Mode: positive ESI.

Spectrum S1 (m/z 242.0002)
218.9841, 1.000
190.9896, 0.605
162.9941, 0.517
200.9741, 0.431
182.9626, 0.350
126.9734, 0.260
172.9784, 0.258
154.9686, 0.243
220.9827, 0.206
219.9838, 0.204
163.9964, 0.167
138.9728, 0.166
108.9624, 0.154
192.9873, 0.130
Likely inorganic or metal-containing ion. This scan alone may not settle the call. Eluted at 0.5 min.

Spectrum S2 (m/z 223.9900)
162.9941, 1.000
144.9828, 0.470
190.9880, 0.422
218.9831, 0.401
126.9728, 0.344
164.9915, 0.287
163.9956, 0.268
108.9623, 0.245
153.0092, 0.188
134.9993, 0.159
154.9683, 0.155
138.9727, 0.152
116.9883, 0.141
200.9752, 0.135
Likely inorganic or metal-containing ion. Eluted at 0.7 min.

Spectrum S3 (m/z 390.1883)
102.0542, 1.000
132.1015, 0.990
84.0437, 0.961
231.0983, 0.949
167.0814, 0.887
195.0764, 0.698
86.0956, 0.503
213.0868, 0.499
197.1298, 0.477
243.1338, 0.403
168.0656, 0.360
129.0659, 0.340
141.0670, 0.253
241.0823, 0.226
[M+H]+ of C16H27N3O8; a weak lead is Glu-Glu-Ile, CCC(C)C(NC(=O)C(CCC(=O)O)NC(=O)C(N)CCC(=O)O)C(=O)O or something close to it. Eluted at 3.2 min.
Assigned peaks: 84.0437 C4H6NO+; 86.0956 C5H12N+; 102.0542 C4H8NO2+; 129.0659 C5H9N2O2+; 132.1015 C6H14NO2+; 167.0814 C8H11N2O2+; 168.0656 C8H10NO3+; 195.0764 C9H11N2O3+; 213.0868 C9H13N2O4+; 231.0983 C9H15N2O5+; 241.0823 C10H13N2O5+; 243.1338 C11H19N2O4+
Chance of each structure for C16H27N3O8 [M+H]+: Glu-Glu-Leu, CC(C)CC(NC(=O)C(CCC(=O)O)NC(=O)C(N)CCC(=O)O)C(=O)O: 0.30; Glu-Glu-Ile, CCC(C)C(NC(=O)C(CCC(=O)O)NC(=O)C(N)CCC(=O)O)C(=O)O: 0.08; not listed: 0.62

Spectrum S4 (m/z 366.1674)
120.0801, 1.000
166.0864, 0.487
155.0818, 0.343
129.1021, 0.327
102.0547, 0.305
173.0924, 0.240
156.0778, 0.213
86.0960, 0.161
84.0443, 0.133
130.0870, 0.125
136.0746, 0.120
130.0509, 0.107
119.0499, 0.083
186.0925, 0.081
[M+H]+ of C17H23N3O6; a weak lead is Glu-Ala-Phe, CC(NC(=O)C(N)CCC(=O)O)C(=O)NC(Cc1ccccc1)C(=O)O or something close to it. Eluted at 3.5 min.
Assigned peaks: 84.0443 C4H6NO+; 86.0960 C5H12N+; 102.0547 C4H8NO2+; 119.0499 C8H7O+; 120.0801 C8H10N+; 129.1021 C6H13N2O+; 130.0870 C6H12NO2+; 136.0746 C8H10NO+; 155.0818 C7H11N2O2+; 166.0864 C9H12NO2+; 173.0924 C7H13N2O3+
Chance of each structure for C17H23N3O6 [M+H]+: Glu-Ala-Phe, CC(NC(=O)C(N)CCC(=O)O)C(=O)NC(Cc1ccccc1)C(=O)O: 0.59; not listed: 0.41

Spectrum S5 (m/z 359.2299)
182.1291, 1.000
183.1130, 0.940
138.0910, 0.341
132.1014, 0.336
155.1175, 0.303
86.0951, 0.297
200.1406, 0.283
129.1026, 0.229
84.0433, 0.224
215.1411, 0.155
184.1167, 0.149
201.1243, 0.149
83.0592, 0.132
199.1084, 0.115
[M+H]+ of C16H30N4O5; a weak lead is Gln-Val-Leu, CC(C)CC(NC(=O)C(NC(=O)C(N)CCC(N)=O)C(C)C)C(=O)O or something close to it. Eluted at 3.5 min.
Assigned peaks: 129.1026 C6H13N2O+; 132.1014 C6H14NO2+; 138.0910 C8H12NO+; 155.1175 C8H15N2O+; 182.1291 C9H16N3O+; 183.1130 C9H15N2O2+; 199.1084 C9H15N2O3+; 215.1411 C13H17N3+•
Chance of each structure for C16H30N4O5 [M+H]+: Gln-Val-Leu, CC(C)CC(NC(=O)C(NC(=O)C(N)CCC(N)=O)C(C)C)C(=O)O: 0.37; Gln-Val-Ile, CCC(C)C(NC(=O)C(NC(=O)C(N)CCC(N)=O)C(C)C)C(=O)O: 0.11; not listed: 0.52

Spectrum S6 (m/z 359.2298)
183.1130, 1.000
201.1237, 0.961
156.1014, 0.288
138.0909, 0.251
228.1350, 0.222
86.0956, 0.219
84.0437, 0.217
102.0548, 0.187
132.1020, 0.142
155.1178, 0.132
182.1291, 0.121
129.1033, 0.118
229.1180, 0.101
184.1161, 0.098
C16H31N4O5+; most likely C16H30N4O5 as [M+H]+. No structure assigned. Eluted at 3.6 min.
Assigned peaks: 84.0437 C4H6NO+; 86.0956 C5H12N+; 102.0548 C4H8NO2+; 132.1020 C6H14NO2+; 138.0909 C8H12NO+; 155.1178 C8H15N2O+; 156.1014 C8H14NO2+; 182.1291 C9H16N3O+; 183.1130 C9H15N2O2+; 201.1237 C9H17N2O3+; 229.1180 C10H17N2O4+

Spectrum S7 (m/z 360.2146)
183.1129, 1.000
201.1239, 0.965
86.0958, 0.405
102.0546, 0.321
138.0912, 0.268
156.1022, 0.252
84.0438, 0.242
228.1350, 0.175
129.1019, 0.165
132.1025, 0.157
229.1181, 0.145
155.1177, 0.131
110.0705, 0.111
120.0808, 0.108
[M+H]+ of C16H29N3O6; a weak lead is Glu-Leu-Val, CC(C)CC(NC(=O)C(N)CCC(=O)O)C(=O)NC(C(=O)O)C(C)C or something close to it. Eluted at 3.6 min.
Assigned peaks: 84.0438 C4H6NO+; 86.0958 C5H12N+; 102.0546 C4H8NO2+; 110.0705 C5H8N3+; 120.0808 C8H10N+; 129.1019 C6H13N2O+; 132.1025 C6H14NO2+; 138.0912 C8H12NO+; 155.1177 C8H15N2O+; 156.1022 C8H14NO2+; 183.1129 C9H15N2O2+; 201.1239 C9H17N2O3+; 229.1181 C10H17N2O4+

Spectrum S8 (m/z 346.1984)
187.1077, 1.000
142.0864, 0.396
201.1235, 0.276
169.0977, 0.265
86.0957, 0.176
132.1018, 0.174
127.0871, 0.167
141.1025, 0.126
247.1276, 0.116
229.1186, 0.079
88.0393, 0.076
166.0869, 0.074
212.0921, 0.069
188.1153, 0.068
[M+H]+ of C15H27N3O6; a weak lead is Leu-Asp-Val, CC(C)CC(N)C(=O)NC(CC(=O)O)C(=O)NC(C(=O)O)C(C)C or something close to it. Eluted at 3.6 min.
Assigned peaks: 86.0957 C5H12N+; 88.0393 C3H6NO2+; 127.0871 C6H11N2O+; 132.1018 C6H14NO2+; 141.1025 C7H13N2O+; 142.0864 C7H12NO2+; 166.0869 C9H12NO2+; 169.0977 C8H13N2O2+; 187.1077 C8H15N2O3+; 201.1235 C9H17N2O3+; 212.0921 C10H14NO4+; 229.1186 C10H17N2O4+; 247.1276 C10H19N2O5+ loss of C5H9NO

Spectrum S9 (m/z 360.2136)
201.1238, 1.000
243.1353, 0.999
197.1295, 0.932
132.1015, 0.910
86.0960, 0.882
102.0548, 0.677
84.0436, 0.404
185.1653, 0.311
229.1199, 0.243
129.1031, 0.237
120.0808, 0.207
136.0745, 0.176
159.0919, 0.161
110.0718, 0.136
[M+H]+ of C16H29N3O6; a weak lead is Glu-Leu-Val, CC(C)CC(NC(=O)C(N)CCC(=O)O)C(=O)NC(C(=O)O)C(C)C or something close to it. Eluted at 3.7 min.
Assigned peaks: 84.0436 C4H6NO+; 86.0960 C5H12N+; 102.0548 C4H8NO2+; 110.0718 C5H8N3+; 120.0808 C8H10N+; 132.1015 C6H14NO2+; 159.0919 C10H11N2+; 185.1653 C10H21N2O+; 201.1238 C9H17N2O3+; 229.1199 C13H15N3O+•; 243.1353 C14H17N3O+•
Chance of each structure for C16H29N3O6 [M+H]+: Val-Glu-Leu, CC(C)CC(NC(=O)C(CCC(=O)O)NC(=O)C(N)C(C)C)C(=O)O: 0.11; Glu-Leu-Val, CC(C)CC(NC(=O)C(N)CCC(=O)O)C(=O)NC(C(=O)O)C(C)C: 0.06; Val-Glu-Ile, CCC(C)C(NC(=O)C(CCC(=O)O)NC(=O)C(N)C(C)C)C(=O)O: 0.06; Glu-Val-Leu, CC(C)CC(NC(=O)C(NC(=O)C(N)CCC(=O)O)C(C)C)C(=O)O: 0.04; Glu-Ile-Val, CCC(C)C(NC(=O)C(N)CCC(=O)O)C(=O)NC(C(=O)O)C(C)C: 0.03; not listed: 0.70

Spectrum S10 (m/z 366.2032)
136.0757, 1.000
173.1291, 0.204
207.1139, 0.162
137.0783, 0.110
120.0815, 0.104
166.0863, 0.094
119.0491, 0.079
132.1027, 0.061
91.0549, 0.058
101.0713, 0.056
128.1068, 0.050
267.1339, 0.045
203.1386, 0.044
C18H28N3O5+; most likely C18H27N3O5 as [M+H]+. No structure assigned. Eluted at 3.8 min.
Assigned peaks: 91.0549 C7H7+; 101.0713 C4H9N2O+; 119.0491 C8H7O+; 120.0815 C8H10N+; 128.1068 C7H14NO+; 132.1027 C6H14NO2+; 136.0757 C8H10NO+; 166.0863 C9H12NO2+; 173.1291 C8H17N2O2+; 203.1386 C9H19N2O3+; 267.1339 C13H19N2O4+ loss of C5H9NO
Chance of each structure for C18H27N3O5 [M+H]+: Ala-Tyr-Leu, CC(C)CC(NC(=O)C(Cc1ccc(O)cc1)NC(=O)C(C)N)C(=O)O: 0.05; Ala-Tyr-Ile, CCC(C)C(NC(=O)C(Cc1ccc(O)cc1)NC(=O)C(C)N)C(=O)O: 0.04; Tyr-Ala-Leu, CC(C)CC(NC(=O)C(C)NC(=O)C(N)Cc1ccc(O)cc1)C(=O)O: 0.04; not listed: 0.87

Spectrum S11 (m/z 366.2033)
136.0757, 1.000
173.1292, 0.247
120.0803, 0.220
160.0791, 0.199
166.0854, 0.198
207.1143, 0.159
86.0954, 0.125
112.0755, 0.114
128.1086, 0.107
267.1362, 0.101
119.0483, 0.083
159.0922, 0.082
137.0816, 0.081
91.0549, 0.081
C18H28N3O5+; most likely C18H27N3O5 as [M+H]+. No structure assigned. Eluted at 3.8 min.
Assigned peaks: 86.0954 C5H12N+; 91.0549 C7H7+; 112.0755 C6H10NO+; 119.0483 C8H7O+; 120.0803 C8H10N+; 136.0757 C8H10NO+; 159.0922 C10H11N2+; 166.0854 C9H12NO2+; 173.1292 C8H17N2O2+; 267.1362 C16H17N3O+•
Chance of each structure for C18H27N3O5 [M+H]+: Ala-Tyr-Leu, CC(C)CC(NC(=O)C(Cc1ccc(O)cc1)NC(=O)C(C)N)C(=O)O: 0.05; Ala-Tyr-Ile, CCC(C)C(NC(=O)C(Cc1ccc(O)cc1)NC(=O)C(C)N)C(=O)O: 0.04; Tyr-Ala-Leu, CC(C)CC(NC(=O)C(C)NC(=O)C(N)Cc1ccc(O)cc1)C(=O)O: 0.04; not listed: 0.87

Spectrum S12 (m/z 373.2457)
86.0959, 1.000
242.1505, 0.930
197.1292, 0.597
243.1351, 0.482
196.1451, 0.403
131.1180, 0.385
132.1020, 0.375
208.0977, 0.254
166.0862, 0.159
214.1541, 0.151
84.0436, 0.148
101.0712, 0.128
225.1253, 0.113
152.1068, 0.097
[M+H]+ of C17H32N4O5; a weak lead is Gln-Leu-Ile, CCC(C)C(NC(=O)C(CC(C)C)NC(=O)C(N)CCC(N)=O)C(=O)O or something close to it. Eluted at 3.9 min.
Assigned peaks: 84.0436 C4H6NO+; 86.0959 C5H12N+; 101.0712 C4H9N2O+; 131.1180 C6H15N2O+; 132.1020 C6H14NO2+; 152.1068 C9H14NO+; 166.0862 C9H12NO2+; 196.1451 C10H18N3O+; 197.1292 C10H17N2O2+; 214.1541 C10H20N3O2+; 225.1253 C14H15N3+•; 242.1505 C11H20N3O3+; 243.1351 C14H17N3O+•

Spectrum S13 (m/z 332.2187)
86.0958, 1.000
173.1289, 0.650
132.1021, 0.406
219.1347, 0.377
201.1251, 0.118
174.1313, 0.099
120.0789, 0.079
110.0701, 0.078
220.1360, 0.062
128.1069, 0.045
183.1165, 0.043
[M+H]+ of C15H29N3O5; a weak lead is Leu-Ser-Ile, CCC(C)C(NC(=O)C(CO)NC(=O)C(N)CC(C)C)C(=O)O or something close to it. Eluted at 3.9 min.
Assigned peaks: 86.0958 C5H12N+; 128.1069 C7H14NO+; 132.1021 C6H14NO2+; 173.1289 C8H17N2O2+; 183.1165 C14H15+; 201.1251 C12H15N3+•; 219.1347 C9H19N2O4+
Chance of each structure for C15H29N3O5 [M+H]+: Ile-Ser-Ile, CCC(C)C(N)C(=O)NC(CO)C(=O)NC(C(=O)O)C(C)CC: 0.11; Leu-Ser-Leu, CC(C)CC(N)C(=O)NC(CO)C(=O)NC(CC(C)C)C(=O)O: 0.06; Ile-Ser-Leu, CCC(C)C(N)C(=O)NC(CO)C(=O)NC(CC(C)C)C(=O)O: 0.04; Leu-Ser-Ile, CCC(C)C(NC(=O)C(CO)NC(=O)C(N)CC(C)C)C(=O)O: 0.04; not listed: 0.75

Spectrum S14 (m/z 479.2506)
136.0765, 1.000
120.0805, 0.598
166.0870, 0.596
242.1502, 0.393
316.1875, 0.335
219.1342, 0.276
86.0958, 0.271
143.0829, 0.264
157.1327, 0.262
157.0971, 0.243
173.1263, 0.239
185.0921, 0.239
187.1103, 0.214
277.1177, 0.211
C23H35N4O7+; most likely C23H34N4O7 as [M+H]+. No structure assigned. This scan alone may not settle the call. Eluted at 3.9 min.
Assigned peaks: 86.0958 C5H12N+; 120.0805 C8H10N+; 157.0971 C7H13N2O2+; 157.1327 C8H17N2O+; 166.0870 C9H12NO2+; 185.0921 C8H13N2O3+; 187.1103 C11H13N3+•; 219.1342 C9H19N2O4+; 242.1502 C11H20N3O3+; 277.1177 C14H17N2O4+

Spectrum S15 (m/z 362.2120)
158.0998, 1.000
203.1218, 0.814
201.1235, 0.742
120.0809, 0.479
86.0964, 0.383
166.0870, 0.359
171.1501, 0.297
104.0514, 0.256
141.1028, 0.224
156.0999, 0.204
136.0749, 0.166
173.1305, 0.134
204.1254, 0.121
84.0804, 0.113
C16H32N3O4S+; most likely C16H31N3O4S as [M+H]+. No structure assigned. Eluted at 4.0 min.
Assigned peaks: 84.0804 C5H10N+; 86.0964 C5H12N+; 120.0809 C8H10N+; 136.0749 C8H10NO+; 141.1028 C7H13N2O+; 158.0998 C8H16NS+; 166.0870 C9H12NO2+; 201.1235 C9H17N2O3+; 203.1218 C9H19N2OS+

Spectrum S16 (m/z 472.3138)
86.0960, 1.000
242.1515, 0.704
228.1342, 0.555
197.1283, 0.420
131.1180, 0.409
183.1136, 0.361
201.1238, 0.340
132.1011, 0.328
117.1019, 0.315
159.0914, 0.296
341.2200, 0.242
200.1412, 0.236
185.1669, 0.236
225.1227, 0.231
Ion formula probably C22H42N5O6+. This spectrum alone may not be enough to confirm it. Eluted at 4.0 min.
Assigned peaks: 86.0960 C5H12N+; 117.1019 C5H13N2O+; 131.1180 C6H15N2O+; 132.1011 C6H14NO2+; 159.0914 C10H11N2+; 183.1136 C9H15N2O2+; 197.1283 C10H17N2O2+; 201.1238 C9H17N2O3+; 225.1227 C11H17N2O3+; 228.1342 C10H18N3O3+

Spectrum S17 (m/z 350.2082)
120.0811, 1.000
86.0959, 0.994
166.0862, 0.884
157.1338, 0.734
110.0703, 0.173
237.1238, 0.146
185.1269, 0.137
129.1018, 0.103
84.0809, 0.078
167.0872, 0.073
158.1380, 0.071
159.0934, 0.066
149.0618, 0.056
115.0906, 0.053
Likely Ile-Ala-Phe, CCC(C)C(N)C(=O)NC(C)C(=O)NC(Cc1ccccc1)C(=O)O or a close isomer (C18H27N3O4, [M+H]+). Likely class: Polypeptides. Eluted at 4.0 min.
Assigned peaks: 84.0809 C5H10N+; 86.0959 C5H12N+; 110.0703 C5H8N3+; 120.0811 C8H10N+; 129.1018 C6H13N2O+; 157.1338 C8H17N2O+; 166.0862 C9H12NO2+; 237.1238 C12H17N2O3+
Chance of each structure for C18H27N3O4 [M+H]+: Ile-Ala-Phe, CCC(C)C(N)C(=O)NC(C)C(=O)NC(Cc1ccccc1)C(=O)O: 0.71; Leu-Ala-Phe, CC(C)CC(N)C(=O)NC(C)C(=O)NC(Cc1ccccc1)C(=O)O: 0.06; not listed: 0.23

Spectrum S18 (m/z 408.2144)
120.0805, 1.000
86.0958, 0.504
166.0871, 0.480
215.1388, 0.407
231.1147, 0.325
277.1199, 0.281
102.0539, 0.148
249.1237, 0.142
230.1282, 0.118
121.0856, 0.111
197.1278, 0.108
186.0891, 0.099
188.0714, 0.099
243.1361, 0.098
C20H30N3O6+; most likely C20H29N3O6 as [M+H]+. No structure assigned. Eluted at 4.0 min.
Assigned peaks: 86.0958 C5H12N+; 102.0539 C4H8NO2+; 120.0805 C8H10N+; 188.0714 C11H10NO2+; 197.1278 C10H17N2O2+; 215.1388 C10H19N2O3+; 230.1282 C13H16N3O+; 249.1237 C13H17N2O3+; 277.1199 C17H15N3O+•
Chance of each structure for C20H29N3O6 [M+H]+: Ile-Glu-Phe, CCC(C)C(N)C(=O)NC(CCC(=O)O)C(=O)NC(Cc1ccccc1)C(=O)O: 0.17; Leu-Glu-Phe, CC(C)CC(N)C(=O)NC(CCC(=O)O)C(=O)NC(Cc1ccccc1)C(=O)O: 0.13; not listed: 0.70

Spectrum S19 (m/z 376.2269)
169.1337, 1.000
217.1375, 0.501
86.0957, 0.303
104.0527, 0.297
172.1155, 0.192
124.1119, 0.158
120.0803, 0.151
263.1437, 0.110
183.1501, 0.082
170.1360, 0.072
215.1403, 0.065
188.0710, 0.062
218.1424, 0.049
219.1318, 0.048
[M+H]+ of C17H33N3O4S; a weak lead is Met-Leu-Leu, CSCCC(N)C(=O)NC(CC(C)C)C(=O)NC(CC(C)C)C(=O)O or something close to it. Eluted at 4.1 min.
Assigned peaks: 86.0957 C5H12N+; 104.0527 C4H10NS+; 120.0803 C8H10N+; 124.1119 C8H14N+; 169.1337 C9H17N2O+; 172.1155 C9H18NS+; 188.0710 C11H10NO2+; 217.1375 C10H21N2OS+; 263.1437 C14H21N3S+•

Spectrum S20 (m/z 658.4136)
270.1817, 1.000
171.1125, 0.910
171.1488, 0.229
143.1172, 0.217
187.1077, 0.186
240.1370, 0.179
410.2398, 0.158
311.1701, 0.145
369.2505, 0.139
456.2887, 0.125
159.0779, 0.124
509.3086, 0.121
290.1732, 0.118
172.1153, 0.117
No confident match or formula. Eluted at 4.1 min.

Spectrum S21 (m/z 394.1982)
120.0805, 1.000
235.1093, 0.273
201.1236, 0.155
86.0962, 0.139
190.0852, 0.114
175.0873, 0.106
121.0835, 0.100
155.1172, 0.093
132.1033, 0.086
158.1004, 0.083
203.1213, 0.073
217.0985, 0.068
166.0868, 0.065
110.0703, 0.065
C19H28N3O6+; most likely C19H27N3O6 as [M+H]+. No structure assigned. Likely class: Polypeptides. Eluted at 4.1 min.
Assigned peaks: 86.0962 C5H12N+; 110.0703 C5H8N3+; 120.0805 C8H10N+; 155.1172 C8H15N2O+; 166.0868 C9H12NO2+; 175.0873 C10H11N2O+; 190.0852 C11H12NO2+; 201.1236 C9H17N2O3+
Chance of each structure for C19H27N3O6 [M+H]+: Phe-Asp-Ile, CCC(C)C(NC(=O)C(CC(=O)O)NC(=O)C(N)Cc1ccccc1)C(=O)O: 0.19; Phe-Asp-Leu, CC(C)CC(NC(=O)C(CC(=O)O)NC(=O)C(N)Cc1ccccc1)C(=O)O: 0.13; not listed: 0.68

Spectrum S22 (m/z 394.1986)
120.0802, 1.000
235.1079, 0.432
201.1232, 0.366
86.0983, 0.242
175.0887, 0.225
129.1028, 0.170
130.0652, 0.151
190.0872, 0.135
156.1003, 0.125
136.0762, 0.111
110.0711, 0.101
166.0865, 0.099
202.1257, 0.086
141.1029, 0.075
C19H28N3O6+; most likely C19H27N3O6 as [M+H]+. No structure assigned. Likely class: Polypeptides. Eluted at 4.1 min.
Assigned peaks: 110.0711 C5H8N3+; 120.0802 C8H10N+; 129.1028 C6H13N2O+; 130.0652 C9H8N+; 136.0762 C8H10NO+; 141.1029 C7H13N2O+; 166.0865 C9H12NO2+; 201.1232 C9H17N2O3+; 235.1079 C12H15N2O3+
Chance of each structure for C19H27N3O6 [M+H]+: Asp-Phe-Ile, CCC(C)C(NC(=O)C(Cc1ccccc1)NC(=O)C(N)CC(=O)O)C(=O)O: 0.17; Asp-Ile-Phe, CCC(C)C(NC(=O)C(N)CC(=O)O)C(=O)NC(Cc1ccccc1)C(=O)O: 0.04; not listed: 0.79

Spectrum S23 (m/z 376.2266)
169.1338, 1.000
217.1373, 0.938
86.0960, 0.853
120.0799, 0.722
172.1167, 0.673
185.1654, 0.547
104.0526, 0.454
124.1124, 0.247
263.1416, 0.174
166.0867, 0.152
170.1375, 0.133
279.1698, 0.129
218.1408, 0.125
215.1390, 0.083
[M+H]+ of C17H33N3O4S; a weak lead is Met-Leu-Leu, CSCCC(N)C(=O)NC(CC(C)C)C(=O)NC(CC(C)C)C(=O)O or something close to it. Eluted at 4.2 min.
Assigned peaks: 86.0960 C5H12N+; 104.0526 C4H10NS+; 120.0799 C8H10N+; 124.1124 C8H14N+; 166.0867 C9H12NO2+; 169.1338 C9H17N2O+; 185.1654 C10H21N2O+; 215.1390 C10H19N2O3+; 217.1373 C10H21N2OS+; 263.1416 C11H23N2O3S+; 279.1698 C15H23N2O3+ loss of C2H11NOS

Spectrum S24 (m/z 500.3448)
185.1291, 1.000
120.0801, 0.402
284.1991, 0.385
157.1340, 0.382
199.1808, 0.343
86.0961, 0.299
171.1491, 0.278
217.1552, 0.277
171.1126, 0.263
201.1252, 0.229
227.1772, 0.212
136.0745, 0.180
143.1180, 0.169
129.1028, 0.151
Small ions: 171.1491 C9H19N2O+, 157.1340 C8H17N2O+, 143.1180 C7H15N2O+, 129.1028 C6H13N2O+, 120.0801 C8H10N+, 86.0961 C5H12N+. Often a marker: 120.0801 (phenylalanine immonium), 86.0961 (leucine or isoleucine immonium); isomers are possible. Eluted at 4.2 min.

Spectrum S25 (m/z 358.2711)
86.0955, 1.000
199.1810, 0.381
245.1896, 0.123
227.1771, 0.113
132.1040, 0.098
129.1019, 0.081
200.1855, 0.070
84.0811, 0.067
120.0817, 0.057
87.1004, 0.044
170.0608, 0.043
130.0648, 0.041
C18H36N3O4+; most likely C18H35N3O4 as [M+H]+. No structure assigned. Eluted at 4.2 min.
Assigned peaks: 84.0811 C5H10N+; 86.0955 C5H12N+; 129.1019 C6H13N2O+; 130.0648 C9H8N+; 170.0608 C11H8NO+; 199.1810 C11H23N2O+; 245.1896 C17H25O+
Chance of each structure for C18H35N3O4 [M+H]+: Leu-leu-leu, CC(C)CC(N)C(=O)NC(CC(C)C)C(=O)NC(CC(C)C)C(=O)O: 0.15; Ile-Ile-Ile, CCC(C)C(N)C(=O)NC(C(=O)NC(C(=O)O)C(C)CC)C(C)CC: 0.04; not listed: 0.81

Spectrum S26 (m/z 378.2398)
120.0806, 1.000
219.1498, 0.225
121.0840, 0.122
C20H32N3O4+; most likely C20H31N3O4 as [M+H]+. No structure assigned. Eluted at 4.3 min.
Assigned peaks: 120.0806 C8H10N+; 219.1498 C13H19N2O+
Chance of each structure for C20H31N3O4 [M+H]+: Phe-Val-Ile, CCC(C)C(NC(=O)C(NC(=O)C(N)Cc1ccccc1)C(C)C)C(=O)O: 0.05; Phe-Leu-Val, CC(C)CC(NC(=O)C(N)Cc1ccccc1)C(=O)NC(C(=O)O)C(C)C: 0.05; Phe-Ile-Val, CCC(C)C(NC(=O)C(N)Cc1ccccc1)C(=O)NC(C(=O)O)C(C)C: 0.04; not listed: 0.86

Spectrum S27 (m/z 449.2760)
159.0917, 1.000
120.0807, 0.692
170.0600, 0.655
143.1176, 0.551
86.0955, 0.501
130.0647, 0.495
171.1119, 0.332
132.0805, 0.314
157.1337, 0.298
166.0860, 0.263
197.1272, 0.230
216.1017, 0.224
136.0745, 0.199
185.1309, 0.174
Ion formula probably C23H37N4O5+. This ion alone may not settle the call. Eluted at 4.3 min.
Assigned peaks: 86.0955 C5H12N+; 120.0807 C8H10N+; 130.0647 C9H8N+; 132.0805 C9H10N+; 143.1176 C7H15N2O+; 157.1337 C8H17N2O+; 159.0917 C10H11N2+; 166.0860 C9H12NO2+; 170.0600 C11H8NO+; 171.1119 C8H15N2O2+; 197.1272 C10H17N2O2+; 216.1017 C13H14NO2+

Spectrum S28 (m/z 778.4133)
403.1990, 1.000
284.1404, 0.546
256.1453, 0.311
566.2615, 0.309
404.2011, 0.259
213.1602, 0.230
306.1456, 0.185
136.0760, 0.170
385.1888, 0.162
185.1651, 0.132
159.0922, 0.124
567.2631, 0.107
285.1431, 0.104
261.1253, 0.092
[M+H]+ of C40H55N7O9; a weak lead is CCC(C)C(N)C(=O)NC(C(=O)NC(Cc1ccc(O)cc1)C(=O)N1CCCC1C(=O)NC(Cc1c[nH]c2ccccc12)C(=O)NC(C(=O)O)C(C)O)C(C)C or something close to it. Likely class: Polypeptides. Eluted at 4.3 min.
Assigned peaks: 136.0760 C8H10NO+; 159.0922 C10H11N2+; 185.1651 C10H21N2O+; 213.1602 C11H21N2O2+; 566.2615 C29H36N5O7+
Chance of each structure for C40H55N7O9 [M+H]+: CCC(C)C(N)C(=O)NC(C(=O)NC(Cc1ccc(O)cc1)C(=O)N1CCCC1C(=O)NC(Cc1c[nH]c2ccccc12)C(=O)NC(C(=O)O)C(C)O)C(C)C: 0.23; not listed: 0.77

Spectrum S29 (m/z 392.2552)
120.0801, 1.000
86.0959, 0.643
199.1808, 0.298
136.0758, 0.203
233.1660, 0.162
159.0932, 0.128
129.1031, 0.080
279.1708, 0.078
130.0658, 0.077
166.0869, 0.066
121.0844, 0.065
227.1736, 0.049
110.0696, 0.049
[M+H]+ of C21H33N3O4; a weak lead is Phe-Leu-Ile, CCC(C)C(NC(=O)C(CC(C)C)NC(=O)C(N)Cc1ccccc1)C(=O)O or something close to it. Likely class: Polypeptides. Eluted at 4.3 min.
Assigned peaks: 86.0959 C5H12N+; 120.0801 C8H10N+; 130.0658 C9H8N+; 136.0758 C8H10NO+; 166.0869 C9H12NO2+; 199.1808 C11H23N2O+; 279.1708 C15H23N2O3+

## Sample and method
Source: Kyphosus vaigiensis
Instrument: maXis
Preparation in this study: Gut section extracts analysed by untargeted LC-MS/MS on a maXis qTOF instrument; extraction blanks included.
This injection: setting: farmed; material: stomach; treatment: Gracilaria diet
Study: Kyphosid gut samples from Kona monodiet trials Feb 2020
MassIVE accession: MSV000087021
